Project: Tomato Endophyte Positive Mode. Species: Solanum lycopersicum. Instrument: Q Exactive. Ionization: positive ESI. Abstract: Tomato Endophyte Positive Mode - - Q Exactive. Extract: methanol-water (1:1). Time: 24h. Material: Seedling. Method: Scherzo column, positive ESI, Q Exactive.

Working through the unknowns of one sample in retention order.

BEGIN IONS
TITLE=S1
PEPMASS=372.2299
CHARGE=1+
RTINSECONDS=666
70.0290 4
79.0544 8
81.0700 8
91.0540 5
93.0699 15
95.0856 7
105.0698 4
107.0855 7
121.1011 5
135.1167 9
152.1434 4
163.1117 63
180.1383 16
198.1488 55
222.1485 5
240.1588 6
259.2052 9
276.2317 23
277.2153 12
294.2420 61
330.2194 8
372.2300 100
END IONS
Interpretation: Ranked ion formulas (unconfirmed): C19H35NO4P+, score 0.15. Mass differences fit C2H2O to 330.2194. Small ions: 163.1117 C11H15O+, 152.1434 C10H18N+, 135.1167 C10H15+, 121.1011 C9H13+, 107.0855 C8H11+, 105.0698 C8H9+, 95.0856 C7H11+, 93.0699 C7H9+, 91.0540 C7H7+, 81.0700 C6H9+, 79.0544 C6H7+, 70.0290 C3H4NO+.

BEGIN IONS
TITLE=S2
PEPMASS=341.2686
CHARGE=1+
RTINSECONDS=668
79.0544 42 C6H7+
81.0700 60 C6H9+
83.0856 21 C6H11+
91.0542 26 C7H7+
93.0699 54 C7H9+
95.0492 20 C6H7O+
95.0855 55 C7H11+
97.0648 20 C6H9O+
97.1012 28 C7H13+
107.0855 40 C8H11+
109.1012 49 C8H13+
119.0855 27 C9H11+
121.1013 29 C9H13+
123.0803 27 C8H11O+
125.0961 31 C8H13O+
133.1013 19 C10H13+
135.1167 30 C10H15+
137.0961 30 C9H13O+
139.1117 33 C9H15O+
277.2159 100 C18H29O2+ (loss of C2H8O2)
295.2265 39 C18H31O3+ (loss of C2H6O)
323.2581 19 C20H35O3+ (loss of H2O)
END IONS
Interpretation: A weak lead: FA 18:2;O2 ethyl ester, C20H36O4, [M+H]+.

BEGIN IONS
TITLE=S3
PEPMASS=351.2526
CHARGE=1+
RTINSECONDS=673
79.0544 60 C6H7+
81.0700 72 C6H9+
91.0542 42 C7H7+
93.0699 80 C7H9+
95.0855 53 C7H11+
105.0698 46 C8H9+
107.0855 63 C8H11+
119.0855 57 C9H11+
121.1012 51 C9H13+
133.1012 54 C10H13+
135.1168 52 C10H15+
137.0596 100 C8H9O2+
145.1012 31 C11H13+
147.1167 56 C11H15+
149.1324 33 C11H17+
161.1325 42 C12H17+
241.1950 37 C18H25+
259.2055 88 C18H27O+ (loss of C3H8O3)
277.1794 34 C17H25O3+ (loss of C4H10O)
287.1635 44
305.1745 52
351.2538 61 C21H35O4+ precursor
END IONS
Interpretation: A weak lead: MG 18:4, C21H34O4, [M+H]+.

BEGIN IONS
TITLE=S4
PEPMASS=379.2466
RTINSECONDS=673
79.0543 9 C6H7+
81.0700 11 C6H9+
83.0857 4 C6H11+
91.0541 6 C7H7+
93.0699 9 C7H9+
95.0854 6 C7H11+
97.1010 5 C7H13+
107.0854 8 C8H11+
109.0646 6 C7H9O+
109.1013 12 C8H13+
119.0856 7 C9H11+
123.0803 5 C8H11O+
125.0962 5 C8H13O+
135.0804 10 C9H11O+
137.0963 7 C9H13O+
149.0598 16 C9H9O2+
173.1172 6 C9H17O3+
229.1800 7 C13H25O3+
259.1693 7 C17H23O2+
287.1639 11
333.2060 11 C20H29O4+ (loss of C2H6O)
379.2461 100 C22H35O5+ precursor
END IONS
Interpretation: Best ion formula, uncertain: C22H35O5+. A better scan would help confirm this.

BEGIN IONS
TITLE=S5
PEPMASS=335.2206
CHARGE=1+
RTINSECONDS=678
79.0544 55 C6H7+
81.0700 29 C6H9+
83.0856 29 C6H11+
91.0542 30 C7H7+
93.0698 32 C7H9+
95.0491 40 C6H7O+
97.1011 81 C7H13+
105.0698 15 C8H9+
107.0491 20 C7H7O+
107.0854 51 C8H11+
117.0698 21 C9H9+
119.0855 29 C9H11+
121.0647 26 C8H9O+
125.0961 84 C8H13O+
135.0804 37 C9H11O+
153.0910 22 C9H13O2+
159.0803 16 C11H11O+
163.0754 15 C10H11O2+
217.1433 28 C11H21O4+
231.1379 33
289.1791 39
335.2189 100 C18H32NaO4+ precursor
END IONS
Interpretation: Best ion formula, uncertain: C18H32NaO4+. A better scan would help confirm this.

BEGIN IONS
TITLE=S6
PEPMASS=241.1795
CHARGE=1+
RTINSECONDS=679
71.0494 100 C4H7O+
79.0544 15 C6H7+
81.0700 45 C6H9+
85.0648 10 C5H9O+
91.0542 10 C7H7+
93.0699 33 C7H9+
95.0491 4
95.0855 23 C7H11+
97.0648 5 C6H9O+
99.0804 5 C6H11O+
105.0699 6 C8H9+
107.0855 13 C8H11+
111.0804 4 C7H11O+
117.0698 11 C9H9+
121.1011 7 C9H13+
131.0855 12 C10H11+
133.1012 11
135.1168 24 C10H15+
149.0962 4
149.1325 15 C11H17+ (loss of C3H8O3)
159.1169 27 C12H15+ (loss of C2H10O3)
177.1274 14 C12H17O+ (loss of C2H8O2)
END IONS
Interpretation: Likely formula C14H24O3 ([M+H]+, ion C14H25O3+).
Candidates for C14H24O3 [M+H]+, with the chance of each: methyl 12-methoxydodeca-9,11-dienoate, COC=CC=CCCCCCCCC(=O)OC (0.21); other (0.79)

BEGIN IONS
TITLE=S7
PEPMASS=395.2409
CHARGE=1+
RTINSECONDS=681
79.0541 2 C6H7+
81.0699 3 C6H9+
84.0445 5
91.0542 30 C7H7+
92.0262 3
92.0576 7
93.0701 2 C7H9+
95.0855 2 C7H11+
97.1013 2 C7H13+
107.0854 2 C8H11+
119.0858 2 C9H11+
123.0805 2 C8H11O+
233.0272 2
277.2158 3 C18H29O2+
302.2603 3
303.2635 3
312.2515 3
349.1989 2 C18H30NaO5+ (loss of C2H6O)
349.2358 8 C19H34NaO4+ (loss of CH2O2)
363.2161 2 C19H32NaO5+ (loss of CH4O)
377.2294 3 C20H34NaO5+ (loss of H2O)
395.2405 100 C20H36NaO6+ precursor
END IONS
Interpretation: Likely formula C20H36O6 ([M+Na]+, ion C20H36NaO6+). A better scan would help confirm this.

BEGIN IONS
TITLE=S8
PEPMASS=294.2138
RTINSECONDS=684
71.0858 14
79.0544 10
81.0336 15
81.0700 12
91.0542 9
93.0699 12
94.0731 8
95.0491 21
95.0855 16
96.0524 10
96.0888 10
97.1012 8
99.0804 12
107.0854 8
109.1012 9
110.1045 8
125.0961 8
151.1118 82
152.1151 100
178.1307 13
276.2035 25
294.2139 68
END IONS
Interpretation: The ion is C18H29O3+. The selected precursor is its M+1 isotope peak.

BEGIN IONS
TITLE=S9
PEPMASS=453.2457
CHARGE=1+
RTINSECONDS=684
101.0982 4
389.1935 5
391.2456 18 C21H36NaO5+ (loss of CH2O3)
435.2354 100 C22H36NaO7+ (loss of H2O)
453.2456 90 C22H38NaO8+ precursor
END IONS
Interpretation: Likely formula C22H38O8 ([M+Na]+, ion C22H38NaO8+).

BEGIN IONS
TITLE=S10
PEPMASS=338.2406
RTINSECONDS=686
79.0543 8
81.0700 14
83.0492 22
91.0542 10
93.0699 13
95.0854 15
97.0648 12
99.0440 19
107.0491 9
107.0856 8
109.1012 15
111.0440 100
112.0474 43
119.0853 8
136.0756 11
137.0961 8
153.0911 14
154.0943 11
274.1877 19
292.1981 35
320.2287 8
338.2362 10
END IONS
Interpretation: The ion is C20H33O4+. The selected precursor is its M+1 isotope peak.

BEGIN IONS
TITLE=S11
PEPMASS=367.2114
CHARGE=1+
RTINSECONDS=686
79.0544 10 C6H7+
81.0700 13 C6H9+
91.0542 10 C7H7+
93.0699 12 C7H9+
95.0856 14 C7H11+
105.0699 8 C8H9+
107.0856 10 C8H11+
109.0648 18 C7H9O+
119.0855 10 C9H11+
121.0647 9 C8H9O+
121.1012 16 C9H13+
135.0440 30 C8H7O2+
137.0596 10 C8H9O2+
147.0803 11 C10H11O+
149.0961 9 C10H13O+
151.0754 27 C9H11O2+
181.0496 15 C9H9O4+
247.1693 12 C16H23O2+
275.1639 100 C17H23O3+ (loss of C3H8O3)
293.1745 48 C17H25O4+ (loss of C3H6O2)
303.1585 18 C18H23O4+ (loss of C2H8O2)
321.1690 21 C18H25O5+ (loss of C2H6O)
END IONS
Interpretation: Likely formula C20H30O6 ([M+H]+, ion C20H31O6+).

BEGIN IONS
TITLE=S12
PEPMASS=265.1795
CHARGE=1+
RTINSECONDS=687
79.0544 42 C6H7+
81.0700 24 C6H9+
91.0542 15 C7H7+
93.0698 33 C7H9+
95.0855 25 C7H11+
97.0648 14 C6H9O+
107.0491 15 C7H7O+
107.0855 28 C8H11+
109.1012 13 C8H13+
119.0855 16 C9H11+
121.1011 13 C9H13+
131.0855 29 C10H11+
133.1011 23 C10H13+
143.0702 34 C7H11O3+
145.1012 22 C11H13+
149.0961 100 C10H13O+
159.1169 18 C12H15+
173.1324 14 C13H17+ (loss of C3H8O3)
201.1637 61 C15H21+ (loss of CH2O2 + H2O)
229.1586 20 C16H21O+ (loss of 2 H2O)
247.1692 17 C16H23O2+ (loss of H2O)
265.1797 18 C16H25O3+ precursor
END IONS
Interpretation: A weak lead: FA 16:4;O, C16H24O3, [M+H]+.

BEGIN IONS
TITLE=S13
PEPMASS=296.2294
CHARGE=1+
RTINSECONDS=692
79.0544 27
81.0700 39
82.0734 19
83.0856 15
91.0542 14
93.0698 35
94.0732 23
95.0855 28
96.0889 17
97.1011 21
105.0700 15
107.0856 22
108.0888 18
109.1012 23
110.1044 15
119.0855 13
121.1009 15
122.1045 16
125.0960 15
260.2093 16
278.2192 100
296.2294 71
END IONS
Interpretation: The ion is C18H31O3+. The selected precursor is its M+1 isotope peak.

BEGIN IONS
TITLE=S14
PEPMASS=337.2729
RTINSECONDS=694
79.0544 34 C6H7+
81.0700 91 C6H9+
83.0493 12 C5H7O+
83.0856 29 C6H11+
91.0542 23 C7H7+
93.0699 37 C7H9+
95.0855 81 C7H11+
97.1012 20 C7H13+
105.0699 21 C8H9+
107.0855 40 C8H11+
109.0648 16 C7H9O+
109.1012 46 C8H13+
111.0440 15 C6H7O2+
119.0856 21 C9H11+
121.1011 24 C9H13+
123.1168 14 C9H15+
133.1012 19 C10H13+
135.1167 13 C10H15+
263.2364 14 C18H31O+ (loss of C3H6O2)
273.1848 37
291.1952 24
337.2730 100 C21H37O3+ precursor
END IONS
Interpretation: A weak lead: MG 18:2, C21H38O4, [M+H-H2O]+.

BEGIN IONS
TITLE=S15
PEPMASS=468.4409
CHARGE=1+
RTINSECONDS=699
71.0859 2
81.0700 7 C6H9+
83.0856 3 C6H11+
84.0809 8 C5H10N+
85.0649 9 C5H9O+
85.1013 2
95.0855 3 C7H11+
102.0913 31 C5H12NO+
123.1169 4 C9H15+
311.2938 58 C20H39O2+
328.3210 8 C20H42NO2+
368.3524 56 C23H46NO2+
468.4412 100 C29H58NO3+ precursor
END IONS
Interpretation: [M+H]+ of C29H57NO3; probably CCCCCCCCCCCCCCCCCC(=O)OCCN1C(C)(C)CC(O)CC1(C)C or a near isomer. Class: Fatty Acyls.
Candidates for C29H57NO3 [M+H]+, with the chance of each: CCCCCCCCCCCCCCCCCC(=O)OCCN1C(C)(C)CC(O)CC1(C)C (0.71); other (0.29)
